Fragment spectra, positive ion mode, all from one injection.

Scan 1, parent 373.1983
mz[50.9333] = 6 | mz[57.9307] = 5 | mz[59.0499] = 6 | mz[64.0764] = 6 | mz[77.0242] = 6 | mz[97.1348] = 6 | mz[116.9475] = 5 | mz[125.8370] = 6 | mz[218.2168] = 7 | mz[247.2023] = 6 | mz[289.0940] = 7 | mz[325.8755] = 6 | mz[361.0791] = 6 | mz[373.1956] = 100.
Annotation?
Best ion formula, uncertain: C20H30NaO5+. This scan alone may not settle the call. RT 17.6 min.

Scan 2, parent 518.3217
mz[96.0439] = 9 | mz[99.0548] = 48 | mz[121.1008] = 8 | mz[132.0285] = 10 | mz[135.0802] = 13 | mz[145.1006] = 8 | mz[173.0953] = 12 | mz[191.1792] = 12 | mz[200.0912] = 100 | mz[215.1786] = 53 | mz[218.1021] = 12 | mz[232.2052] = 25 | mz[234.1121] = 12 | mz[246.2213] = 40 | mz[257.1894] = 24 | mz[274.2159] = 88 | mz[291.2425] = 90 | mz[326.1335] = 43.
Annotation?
Tentative formulas, best first: C28H44N3O6+ (97% of fragment height). Low-mass fragments fit 145.1006 C11H13+, 135.0802 C9H11O+, 121.1008 C9H13+, 99.0548 C4H7N2O+, 96.0439 C5H6NO+. RT 17.7 min.

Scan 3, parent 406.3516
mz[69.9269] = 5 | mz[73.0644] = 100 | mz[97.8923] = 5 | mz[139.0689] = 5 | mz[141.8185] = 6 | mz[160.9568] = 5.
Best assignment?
Tentative formulas, best first: C22H48NO5+ (47% of fragment height). Low-mass fragments fit 73.0644 C4H9O+. RT 18.0 min.

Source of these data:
Source given for the study: environmental samples
Acquired on: Q Exactive
Study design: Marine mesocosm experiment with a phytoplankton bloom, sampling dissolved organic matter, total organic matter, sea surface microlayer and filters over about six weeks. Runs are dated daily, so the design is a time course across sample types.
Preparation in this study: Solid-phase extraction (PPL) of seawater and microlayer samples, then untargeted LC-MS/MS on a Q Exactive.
Run details: setting: seaspray mesocosm; extract: solid-phase extraction (PPL); material: sea surface microlayer
Title: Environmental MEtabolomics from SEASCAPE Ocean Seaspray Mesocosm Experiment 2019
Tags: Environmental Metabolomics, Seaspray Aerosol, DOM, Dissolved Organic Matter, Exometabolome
